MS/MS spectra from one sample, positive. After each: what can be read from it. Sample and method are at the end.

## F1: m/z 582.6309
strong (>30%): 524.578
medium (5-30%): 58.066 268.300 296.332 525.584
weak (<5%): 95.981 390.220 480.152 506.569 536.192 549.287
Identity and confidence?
Candidate ion formulas, none certain: C37H80N3O+ (52% of fragment height). Elutes at 632 s.

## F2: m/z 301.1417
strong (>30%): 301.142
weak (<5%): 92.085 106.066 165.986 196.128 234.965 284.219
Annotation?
Best ion formula, uncertain: C16H22NaO4+. May be an in-source fragment. Elutes at 690 s.

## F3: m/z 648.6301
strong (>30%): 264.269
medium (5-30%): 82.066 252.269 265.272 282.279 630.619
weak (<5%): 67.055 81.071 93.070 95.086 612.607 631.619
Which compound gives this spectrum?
Composition C42H82NO3+; not identified further. Elutes at 695 s.

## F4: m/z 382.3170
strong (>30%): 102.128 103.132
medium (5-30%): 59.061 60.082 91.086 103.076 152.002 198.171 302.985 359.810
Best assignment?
By mass alone: 103.076 C5H11O2+, 102.128 C6H16N+, 59.061 C2H7N2+. Elutes at 765 s.

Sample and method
Sample origin: Homo sapiens
Run details: method: positive mode (ESI+); extract: chloroform/methanol (2:1); material: plasma
Dataset: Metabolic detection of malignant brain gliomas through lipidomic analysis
Keywords: Malignant brain gliomas, Lipidomics
Accession: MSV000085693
